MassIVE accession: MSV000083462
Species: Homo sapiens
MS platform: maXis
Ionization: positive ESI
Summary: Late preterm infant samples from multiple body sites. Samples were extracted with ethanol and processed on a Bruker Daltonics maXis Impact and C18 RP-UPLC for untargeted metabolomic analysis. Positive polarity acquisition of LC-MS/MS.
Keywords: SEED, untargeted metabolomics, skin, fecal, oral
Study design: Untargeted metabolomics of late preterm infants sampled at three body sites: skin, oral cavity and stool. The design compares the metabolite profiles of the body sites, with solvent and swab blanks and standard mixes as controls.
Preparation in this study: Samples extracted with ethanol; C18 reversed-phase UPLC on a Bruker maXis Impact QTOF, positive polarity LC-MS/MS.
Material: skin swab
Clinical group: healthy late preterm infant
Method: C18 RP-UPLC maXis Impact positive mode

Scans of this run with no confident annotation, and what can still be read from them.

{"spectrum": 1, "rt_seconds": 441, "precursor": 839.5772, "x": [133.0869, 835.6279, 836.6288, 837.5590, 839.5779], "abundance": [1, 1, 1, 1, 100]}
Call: Best ion formula, uncertain: C41H84NaO15+. A better scan would help confirm this.

{"spectrum": 2, "rt_seconds": 443, "precursor": 729.5428, "x": [71.0901, 85.1023, 87.0445, 89.0611, 99.1169, 113.1342, 117.0906, 127.1492, 131.0656, 133.0872, 134.0890, 161.1170, 175.0959, 177.1124, 178.1153, 183.2102, 221.1398, 227.2358, 271.2621, 315.2907, 384.2498, 503.3100, 547.3364, 663.4766, 695.4012, 726.4848, 727.4501, 729.5434], "abundance": [7, 9, 3, 57, 4, 4, 6, 6, 4, 100, 10, 3, 7, 43, 4, 16, 11, 7, 7, 6, 5, 4, 5, 6, 4, 8, 5, 6], "annotation": ["", "C6H13+", "", "C4H9O2+", "C7H15+", "", "C6H13O2+", "C9H19+", "", "C6H13O3+", "", "", "C8H15O4+", "C8H17O4+", "", "C13H27+", "C10H21O5+", "C15H31O+", "C17H35O2+", "C19H39O3+", "", "", "C24H51O13+", "C35H67O11+", "", "", "", "precursor"]}
Call: Best ion formula, uncertain: C37H77O13+. This ion alone may not settle the call. Estimated probability 0.73.

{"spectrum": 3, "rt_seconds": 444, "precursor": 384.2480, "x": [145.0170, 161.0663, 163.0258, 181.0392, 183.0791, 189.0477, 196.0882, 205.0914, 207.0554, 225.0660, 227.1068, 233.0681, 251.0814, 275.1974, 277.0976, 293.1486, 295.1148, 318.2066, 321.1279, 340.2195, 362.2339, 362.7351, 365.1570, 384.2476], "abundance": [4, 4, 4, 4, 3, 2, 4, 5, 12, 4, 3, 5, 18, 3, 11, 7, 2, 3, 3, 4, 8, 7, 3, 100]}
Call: Likely calcium adduct ion: CaC16H39N3O3Na+. Estimated probability 0.54.

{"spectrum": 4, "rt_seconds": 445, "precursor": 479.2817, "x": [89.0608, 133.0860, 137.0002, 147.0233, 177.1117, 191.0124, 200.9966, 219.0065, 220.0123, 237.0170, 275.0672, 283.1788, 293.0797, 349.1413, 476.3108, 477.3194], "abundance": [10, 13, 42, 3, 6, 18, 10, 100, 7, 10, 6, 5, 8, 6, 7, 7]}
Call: Small ions: 89.0608 C4H9O2+. Formula candidates: C23H44O8P+, score 0.11. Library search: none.

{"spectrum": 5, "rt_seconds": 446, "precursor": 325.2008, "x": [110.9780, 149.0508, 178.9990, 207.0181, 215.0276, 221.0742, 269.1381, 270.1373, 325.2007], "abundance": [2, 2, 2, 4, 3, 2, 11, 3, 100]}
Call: The ion is C16H30NaO5+. This ion alone may not settle the call.

{"spectrum": 6, "rt_seconds": 448, "precursor": 423.2543, "x": [134.9848, 152.9955, 162.9797, 180.9906, 181.9937, 199.0010, 237.0542], "abundance": [13, 50, 35, 100, 5, 15, 4], "annotation": ["C3H4O4P+", "C3H6O5P+", "C4H4O5P+", "C4H6O6P+", "", "", "C8H14O6P+"]}
Call: [M+H]+ of C20H39O7P; best candidate, uncertain: dibutyl 2-dibutoxyphosphorylbutanedioate, CCCCOC(=O)CC(C(=O)OCCCC)P(=O)(OCCCC)OCCCC. A better scan would help confirm this. Estimated probability 0.54.
Chance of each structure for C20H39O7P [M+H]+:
  dibutyl 2-dibutoxyphosphorylbutanedioate, CCCCOC(=O)CC(C(=O)OCCCC)P(=O)(OCCCC)OCCCC (0.54)
  none of these (0.46)

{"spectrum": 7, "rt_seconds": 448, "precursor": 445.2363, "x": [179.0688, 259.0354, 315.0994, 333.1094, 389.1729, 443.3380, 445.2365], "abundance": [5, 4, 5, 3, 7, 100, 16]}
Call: Best ion formula, uncertain: C20H39NaO7P+. Some main peaks are unassigned, so the spectrum may be mixed.

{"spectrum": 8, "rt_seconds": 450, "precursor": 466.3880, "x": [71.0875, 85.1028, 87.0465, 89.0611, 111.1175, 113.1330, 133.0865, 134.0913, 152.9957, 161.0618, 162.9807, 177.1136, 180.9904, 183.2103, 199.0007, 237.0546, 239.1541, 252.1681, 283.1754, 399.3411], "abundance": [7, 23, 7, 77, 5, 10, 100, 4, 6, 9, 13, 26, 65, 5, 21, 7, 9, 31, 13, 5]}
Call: Small ions: 113.1330 C8H17+, 111.1175 C8H15+, 89.0611 C4H9O2+, 85.1028 C6H13+, 71.0875 C5H11+. No confident formula. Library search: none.

{"spectrum": 9, "rt_seconds": 451, "precursor": 394.3560, "x": [85.1023, 89.0595, 133.0872, 148.0376, 157.1027, 195.1239, 295.0700, 377.3300], "abundance": [19, 54, 100, 21, 20, 65, 17, 23], "annotation": ["C6H13+", "", "", "", "", "C8H19O5+", "", "C21H45O5+"]}
Call: [M+NH4]+ of C21H44O5; a weak lead is 2-[2-[2-(2-tridecoxyethoxy)ethoxy]ethoxy]ethanol, CCCCCCCCCCCCCOCCOCCOCCOCCO or something close to it. Likely class: Organooxygen compounds. Estimated probability 0.60.
Chance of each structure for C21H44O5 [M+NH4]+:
  2-[2-[2-(2-tridecoxyethoxy)ethoxy]ethoxy]ethanol, CCCCCCCCCCCCCOCCOCCOCCOCCO (0.60)
  none of these (0.40)

{"spectrum": 10, "rt_seconds": 465, "precursor": 395.3694, "x": [81.0715, 89.0615, 91.0557, 95.0870, 105.0702, 107.0873, 109.1025, 117.0698, 119.0850, 121.1032, 123.1168, 131.0849, 133.1014, 135.1178, 145.1018, 147.1171, 149.1367, 157.1013, 159.1191, 161.1319, 171.1189, 173.1325, 187.1483, 195.1201, 199.1488, 213.1651, 241.1972, 395.3689], "abundance": [19, 17, 15, 41, 17, 28, 23, 14, 20, 16, 16, 29, 62, 21, 100, 64, 13, 41, 73, 21, 15, 30, 16, 14, 21, 29, 12, 86], "annotation": ["C6H9+", "", "C7H7+", "C7H11+", "C8H9+", "C8H11+", "C8H13+", "C9H9+", "C9H11+", "C9H13+", "C9H15+", "C10H11+", "C10H13+", "C10H15+", "C11H13+", "C11H15+", "", "C12H13+", "C12H15+", "C12H17+", "C13H15+", "C13H17+", "C14H19+", "", "C15H19+", "C16H21+", "C18H25+", "precursor"]}
Call: Ion C29H47+, likely [M+H-2H2O]+ of C29H50O2; structure open. Likely class: Steroids and steroid derivatives. Estimated probability 0.89.

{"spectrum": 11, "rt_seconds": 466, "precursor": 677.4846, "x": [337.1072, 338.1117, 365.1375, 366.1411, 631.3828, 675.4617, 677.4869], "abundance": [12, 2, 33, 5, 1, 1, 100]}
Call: Best ion formula, uncertain: C34H70NaO11+. This ion alone may not settle the call.

{"spectrum": 12, "rt_seconds": 469, "precursor": 451.2698, "x": [205.1648, 215.1467, 229.1606, 233.1549, 395.2040, 448.2817, 449.2745, 451.2697], "abundance": [7, 4, 7, 5, 12, 7, 3, 100], "annotation": ["", "", "C16H21O+", "C15H21O2+", "C19H32NaO7+", "", "", "precursor"]}
Call: Best ion formula, uncertain: C23H40NaO7+. This ion alone may not settle the call. Estimated probability 0.65.

{"spectrum": 13, "rt_seconds": 477, "precursor": 591.4297, "x": [411.3644, 412.3680, 413.3707, 429.3723, 589.4322, 591.4332], "abundance": [100, 33, 5, 4, 39, 4], "annotation": ["C29H47O+", "", "", "", "", "precursor"]}
Call: Ion C35H59O7+, likely [M+H]+ of C35H58O7; structure open. A better scan would help confirm this. Estimated probability 0.88.
Chance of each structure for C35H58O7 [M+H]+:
  CCC(CCC(C)C1CCC2C3C(=O)C=C4CC(OC5OC(CO)C(O)C(O)C5O)CCC4(C)C3CCC12C)C(C)C (0.43)
  none of these (0.57)

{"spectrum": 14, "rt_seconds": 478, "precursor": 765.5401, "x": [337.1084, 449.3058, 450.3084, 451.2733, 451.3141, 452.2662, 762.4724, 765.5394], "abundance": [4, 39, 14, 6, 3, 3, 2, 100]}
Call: Best ion formula, uncertain: C42H79NaO8P+. This ion alone may not settle the call. Estimated probability 0.78.

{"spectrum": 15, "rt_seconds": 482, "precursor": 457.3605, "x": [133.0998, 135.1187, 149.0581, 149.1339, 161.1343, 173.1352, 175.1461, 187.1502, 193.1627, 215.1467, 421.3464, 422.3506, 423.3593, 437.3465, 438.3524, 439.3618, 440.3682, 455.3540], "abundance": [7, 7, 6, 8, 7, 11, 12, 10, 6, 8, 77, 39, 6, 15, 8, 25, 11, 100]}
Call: Best ion formula, uncertain: C30H47O3+. What was isolated is the M+2 isotope of that ion.

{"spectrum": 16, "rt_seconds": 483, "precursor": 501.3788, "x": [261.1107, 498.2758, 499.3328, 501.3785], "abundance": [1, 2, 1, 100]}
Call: Best ion formula, uncertain: C26H54NaO7+. This ion alone may not settle the call.

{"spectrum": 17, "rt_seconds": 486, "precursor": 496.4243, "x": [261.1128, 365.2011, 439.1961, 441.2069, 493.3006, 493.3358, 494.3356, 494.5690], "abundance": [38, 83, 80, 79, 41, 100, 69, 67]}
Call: Best ion formula, uncertain: C26H58NO7+. A better scan would help confirm this. Some main peaks are unassigned, so the spectrum may be mixed.

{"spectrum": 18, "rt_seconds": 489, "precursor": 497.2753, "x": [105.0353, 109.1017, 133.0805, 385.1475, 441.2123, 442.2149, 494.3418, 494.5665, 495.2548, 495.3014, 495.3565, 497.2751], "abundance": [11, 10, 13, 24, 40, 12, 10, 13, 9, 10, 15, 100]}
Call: The ion is C28H43NaO4P+. This ion alone may not settle the call.

{"spectrum": 19, "rt_seconds": 492, "precursor": 579.3322, "x": [145.0050, 152.9949, 162.9802, 180.9899, 191.0121, 199.0005, 216.9913, 219.0041, 235.0007, 237.0533, 244.9851, 262.9955, 263.9998, 275.0673, 291.0645, 319.0576, 375.1226, 393.1321, 449.1955], "abundance": [3, 5, 6, 44, 3, 6, 9, 6, 34, 7, 22, 100, 9, 3, 5, 13, 5, 6, 6], "annotation": ["", "C3H6O5P+", "C4H4O5P+", "C4H6O6P+", "", "C4H8O7P+", "C7H6O6P+", "C7H8O6P+", "", "", "C8H6O7P+", "", "", "", "", "", "", "C16H26O9P+", "C20H34O9P+"]}
Call: Ion C28H52O10P+, likely [M+H]+ of C28H51O10P; structure open. A better scan would help confirm this. Estimated probability 0.77.
Chance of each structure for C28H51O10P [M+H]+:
  CCCCOC(=O)CC(C(=O)OCCCC)P(=O)(OCCCC)C(CC(=O)OCCCC)C(=O)OCCCC (in silico) (0.13)
  none of these (0.87)
